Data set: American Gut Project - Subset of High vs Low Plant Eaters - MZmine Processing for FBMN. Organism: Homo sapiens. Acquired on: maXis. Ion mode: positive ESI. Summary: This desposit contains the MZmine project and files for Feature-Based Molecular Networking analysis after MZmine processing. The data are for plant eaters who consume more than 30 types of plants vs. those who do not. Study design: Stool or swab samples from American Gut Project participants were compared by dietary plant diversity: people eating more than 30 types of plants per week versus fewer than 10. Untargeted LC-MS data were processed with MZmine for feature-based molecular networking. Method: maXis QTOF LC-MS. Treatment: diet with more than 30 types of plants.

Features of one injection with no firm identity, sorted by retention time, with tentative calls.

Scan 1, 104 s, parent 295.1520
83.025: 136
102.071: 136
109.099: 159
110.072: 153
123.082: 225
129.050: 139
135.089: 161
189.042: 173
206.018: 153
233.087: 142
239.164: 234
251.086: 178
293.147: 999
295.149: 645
Not annotated.

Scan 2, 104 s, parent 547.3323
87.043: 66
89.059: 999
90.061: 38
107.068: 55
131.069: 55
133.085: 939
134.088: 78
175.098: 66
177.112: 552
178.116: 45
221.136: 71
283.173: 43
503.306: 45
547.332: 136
[M+H]+ of C24H50O13; best candidate, uncertain: dodecaethylene glycol, OCCOCCOCCOCCOCCOCCOCCOCCOCCOCCOCCOCCO. Class: Organooxygen compounds. Estimated probability 0.69.
Structure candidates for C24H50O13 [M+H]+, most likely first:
- dodecaethylene glycol, OCCOCCOCCOCCOCCOCCOCCOCCOCCOCCOCCOCCO (0.69)
- none of these (0.31)
Peaks:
- 87.043 = C4H7O2+
- 89.059 = C4H9O2+
- 133.085 = C6H13O3+
- 177.112 = C8H17O4+
- 503.306 = C22H47O12+
- 547.332 = C24H51O13+ (precursor)

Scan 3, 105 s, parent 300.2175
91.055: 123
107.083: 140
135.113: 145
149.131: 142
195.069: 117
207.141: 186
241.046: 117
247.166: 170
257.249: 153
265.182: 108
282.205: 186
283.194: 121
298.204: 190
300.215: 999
Ion formula probably C16H30NO4+.

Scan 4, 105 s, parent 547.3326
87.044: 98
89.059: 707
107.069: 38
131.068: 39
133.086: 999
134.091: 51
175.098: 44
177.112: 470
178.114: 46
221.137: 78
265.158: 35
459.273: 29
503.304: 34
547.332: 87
[M+H]+ of C24H50O13, probably dodecaethylene glycol, OCCOCCOCCOCCOCCOCCOCCOCCOCCOCCOCCOCCO. Class: Organooxygen compounds. Estimated probability 0.70.
Structure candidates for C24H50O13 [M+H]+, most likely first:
- dodecaethylene glycol, OCCOCCOCCOCCOCCOCCOCCOCCOCCOCCOCCOCCO (0.70)
- none of these (0.30)
Peaks:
- 87.044 = C4H7O2+
- 89.059 = C4H9O2+
- 133.086 = C6H13O3+
- 177.112 = C8H17O4+
- 221.137 = C10H21O5+
- 547.332 = C24H51O13+ (precursor)

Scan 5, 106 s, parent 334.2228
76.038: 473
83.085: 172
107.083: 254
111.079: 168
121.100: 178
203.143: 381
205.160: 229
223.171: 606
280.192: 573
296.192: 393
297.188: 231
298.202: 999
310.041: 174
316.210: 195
Ion formula probably C16H32NO6+. This scan alone may not settle the call.

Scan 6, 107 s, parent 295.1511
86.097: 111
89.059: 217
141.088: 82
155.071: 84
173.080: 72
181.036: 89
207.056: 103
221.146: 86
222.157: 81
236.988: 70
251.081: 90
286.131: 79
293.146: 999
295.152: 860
By mass alone: 89.059 C4H9O2+. Commonly read as 89.059 (polyethylene glycol unit), though other structures fit.

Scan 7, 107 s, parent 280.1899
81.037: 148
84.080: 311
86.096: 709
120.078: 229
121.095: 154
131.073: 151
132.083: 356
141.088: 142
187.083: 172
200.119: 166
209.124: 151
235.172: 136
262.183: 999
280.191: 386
Ion formula probably C16H26NO3+.

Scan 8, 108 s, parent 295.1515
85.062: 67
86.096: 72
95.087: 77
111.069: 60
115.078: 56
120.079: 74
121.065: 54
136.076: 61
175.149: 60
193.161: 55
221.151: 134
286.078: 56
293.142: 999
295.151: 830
Precursor loses C2H2O3 to 221.151. By mass alone: 136.076 C8H10NO+, 86.096 C5H12N+.

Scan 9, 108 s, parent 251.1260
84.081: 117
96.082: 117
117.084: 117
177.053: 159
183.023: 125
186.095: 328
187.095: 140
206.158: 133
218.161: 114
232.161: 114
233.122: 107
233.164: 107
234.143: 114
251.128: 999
By mass alone: 84.081 C5H10N+. Commonly read as 84.081 (lysine or pipecolate immonium), though other structures fit.

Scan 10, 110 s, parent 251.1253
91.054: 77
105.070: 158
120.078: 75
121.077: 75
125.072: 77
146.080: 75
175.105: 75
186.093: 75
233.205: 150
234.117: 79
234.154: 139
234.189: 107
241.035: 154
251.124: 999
Ion formula probably C12H20NaO4+.

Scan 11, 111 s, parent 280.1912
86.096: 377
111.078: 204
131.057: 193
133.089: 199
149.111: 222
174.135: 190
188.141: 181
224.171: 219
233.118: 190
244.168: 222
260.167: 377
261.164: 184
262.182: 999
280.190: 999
Ion formula probably C16H26NO3+. Some main peaks are unassigned, so the spectrum may be mixed.

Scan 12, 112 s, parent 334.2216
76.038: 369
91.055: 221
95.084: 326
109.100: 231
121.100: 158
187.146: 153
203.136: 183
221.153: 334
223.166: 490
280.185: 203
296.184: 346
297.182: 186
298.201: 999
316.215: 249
Ion formula probably C16H32NO6+.

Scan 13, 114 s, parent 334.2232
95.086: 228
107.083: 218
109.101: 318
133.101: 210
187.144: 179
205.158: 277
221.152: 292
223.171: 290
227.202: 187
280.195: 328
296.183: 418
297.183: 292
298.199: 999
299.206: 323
Ion formula probably C16H32NO6+. This scan alone may not settle the call.

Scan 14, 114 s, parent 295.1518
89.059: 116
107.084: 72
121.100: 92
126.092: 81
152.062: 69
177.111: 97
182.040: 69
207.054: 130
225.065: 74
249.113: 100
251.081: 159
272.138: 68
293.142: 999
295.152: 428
By mass alone: 89.059 C4H9O2+.

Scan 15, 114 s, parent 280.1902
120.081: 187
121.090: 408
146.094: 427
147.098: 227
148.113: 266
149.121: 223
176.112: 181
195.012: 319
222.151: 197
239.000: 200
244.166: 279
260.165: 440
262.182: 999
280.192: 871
No annotation.

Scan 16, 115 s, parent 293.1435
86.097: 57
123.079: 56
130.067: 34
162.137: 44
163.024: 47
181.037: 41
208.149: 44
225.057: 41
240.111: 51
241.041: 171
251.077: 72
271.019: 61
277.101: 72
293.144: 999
By mass alone: 86.097 C5H12N+. Commonly read as 86.097 (leucine or isoleucine immonium), though other structures fit.

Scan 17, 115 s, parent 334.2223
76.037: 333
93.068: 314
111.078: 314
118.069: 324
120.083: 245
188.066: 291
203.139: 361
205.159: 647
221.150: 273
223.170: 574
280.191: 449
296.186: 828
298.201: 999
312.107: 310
Ion formula probably C16H32NO6+. Some main peaks are unassigned, so the spectrum may be mixed.

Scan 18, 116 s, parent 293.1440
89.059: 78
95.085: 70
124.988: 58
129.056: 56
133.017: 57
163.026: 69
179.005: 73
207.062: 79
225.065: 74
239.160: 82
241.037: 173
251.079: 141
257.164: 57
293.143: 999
By mass alone: 89.059 C4H9O2+. Commonly read as 89.059 (polyethylene glycol unit), though other structures fit.

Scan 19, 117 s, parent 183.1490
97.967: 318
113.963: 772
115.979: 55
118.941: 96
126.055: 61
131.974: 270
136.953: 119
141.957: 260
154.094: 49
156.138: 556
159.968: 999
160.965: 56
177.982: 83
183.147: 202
Likely formula C10H18N2O ([M+H]+, ion C10H19N2O+). Some main peaks are unassigned, so the spectrum may be mixed.

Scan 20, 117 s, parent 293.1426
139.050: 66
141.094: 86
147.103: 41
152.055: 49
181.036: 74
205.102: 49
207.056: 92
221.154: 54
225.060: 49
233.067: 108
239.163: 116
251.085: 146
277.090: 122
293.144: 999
Not annotated.

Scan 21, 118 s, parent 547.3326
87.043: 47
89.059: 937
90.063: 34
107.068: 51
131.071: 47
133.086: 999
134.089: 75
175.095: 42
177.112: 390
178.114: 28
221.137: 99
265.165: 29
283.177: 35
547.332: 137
[M+H]+ of C24H50O13, probably dodecaethylene glycol, OCCOCCOCCOCCOCCOCCOCCOCCOCCOCCOCCOCCO. Class: Organooxygen compounds. Estimated probability 0.71.
Structure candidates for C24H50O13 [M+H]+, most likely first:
- dodecaethylene glycol, OCCOCCOCCOCCOCCOCCOCCOCCOCCOCCOCCOCCO (0.71)
- none of these (0.29)
Peaks:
- 89.059 = C4H9O2+
- 133.086 = C6H13O3+
- 175.095 = C8H15O4+
- 177.112 = C8H17O4+
- 221.137 = C10H21O5+
- 547.332 = C24H51O13+ (precursor)

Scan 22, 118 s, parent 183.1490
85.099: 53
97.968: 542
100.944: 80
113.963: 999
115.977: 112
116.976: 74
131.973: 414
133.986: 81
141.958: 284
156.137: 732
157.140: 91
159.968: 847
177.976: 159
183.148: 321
Likely formula C10H18N2O ([M+H]+, ion C10H19N2O+). Some main peaks are unassigned, so the spectrum may be mixed.

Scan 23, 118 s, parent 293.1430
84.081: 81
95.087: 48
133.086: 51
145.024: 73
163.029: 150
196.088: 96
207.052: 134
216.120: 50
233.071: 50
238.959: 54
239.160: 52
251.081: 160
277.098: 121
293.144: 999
By mass alone: 84.081 C5H10N+. Commonly read as 84.081 (lysine or pipecolate immonium), though other structures fit.

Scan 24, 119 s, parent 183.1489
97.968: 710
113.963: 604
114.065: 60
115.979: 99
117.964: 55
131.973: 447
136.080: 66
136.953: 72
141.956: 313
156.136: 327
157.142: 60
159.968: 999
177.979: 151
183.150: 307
Reads as inorganic or metal-containing ion. This scan alone may not settle the call. Estimated probability 0.78.

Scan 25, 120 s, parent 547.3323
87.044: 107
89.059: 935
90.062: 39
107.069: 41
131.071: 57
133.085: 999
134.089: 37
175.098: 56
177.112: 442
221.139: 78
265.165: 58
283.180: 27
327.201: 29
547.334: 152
[M+H]+ of C24H50O13, probably dodecaethylene glycol, OCCOCCOCCOCCOCCOCCOCCOCCOCCOCCOCCOCCO. Class: Organooxygen compounds. Estimated probability 0.71.
Structure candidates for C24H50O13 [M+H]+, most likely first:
- dodecaethylene glycol, OCCOCCOCCOCCOCCOCCOCCOCCOCCOCCOCCOCCO (0.71)
- none of these (0.29)
Peaks:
- 87.044 = C4H7O2+
- 89.059 = C4H9O2+
- 107.069 = C4H11O3+
- 133.085 = C6H13O3+
- 177.112 = C8H17O4+
- 221.139 = C10H21O5+
- 265.165 = C12H25O6+
- 547.334 = C24H51O13+ (precursor)

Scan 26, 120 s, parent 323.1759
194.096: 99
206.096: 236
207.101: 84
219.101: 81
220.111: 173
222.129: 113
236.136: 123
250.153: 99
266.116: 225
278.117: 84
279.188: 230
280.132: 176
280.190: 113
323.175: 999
[M+H]+ of C20H22N2O2; best candidate, uncertain: Apovincaminic acid, CCC12C=C(C(=O)O)n3c4c(c5ccccc53)CCN(CCC1)C42.

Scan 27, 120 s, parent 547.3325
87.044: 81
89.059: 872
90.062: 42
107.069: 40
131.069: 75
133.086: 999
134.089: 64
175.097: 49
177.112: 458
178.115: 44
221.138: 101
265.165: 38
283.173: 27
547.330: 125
[M+H]+ of C24H50O13, probably dodecaethylene glycol, OCCOCCOCCOCCOCCOCCOCCOCCOCCOCCOCCOCCO. Class: Organooxygen compounds. Estimated probability 0.71.
Structure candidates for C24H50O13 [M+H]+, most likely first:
- dodecaethylene glycol, OCCOCCOCCOCCOCCOCCOCCOCCOCCOCCOCCOCCO (0.71)
- none of these (0.29)
Peaks:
- 87.044 = C4H7O2+
- 89.059 = C4H9O2+
- 131.069 = C6H11O3+
- 133.086 = C6H13O3+
- 177.112 = C8H17O4+
- 221.138 = C10H21O5+
- 547.330 = C24H51O13+ (precursor)

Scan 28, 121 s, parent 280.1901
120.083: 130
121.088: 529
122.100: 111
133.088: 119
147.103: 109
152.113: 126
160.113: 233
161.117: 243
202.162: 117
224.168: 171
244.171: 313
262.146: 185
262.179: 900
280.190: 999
Likely formula C16H25NO3 ([M+H]+, ion C16H26NO3+). Estimated probability 0.74.
Structure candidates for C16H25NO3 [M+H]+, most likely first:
- Serratine, CC1(O)CC(O)C23CCCN4CCCC42C(=O)CC3C1 (0.14)
- CC1CC(O)C23CCCN4CCCC42C(=O)CC3C1O (0.08)
- CC1CC2CC(=O)C3(O)CCCN4CCCC23C4(O)C1 (0.05)
- none of these (0.73)
Peaks:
- 121.088 = C8H11N+•
- 147.103 = C10H13N+•
- 161.117 = C8H17O3+
- 262.179 = C16H24NO2+
- 280.190 = C16H26NO3+ (precursor)

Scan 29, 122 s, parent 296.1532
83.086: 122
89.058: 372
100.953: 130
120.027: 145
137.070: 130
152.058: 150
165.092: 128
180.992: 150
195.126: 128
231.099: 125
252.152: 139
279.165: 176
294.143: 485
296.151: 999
Unassigned.
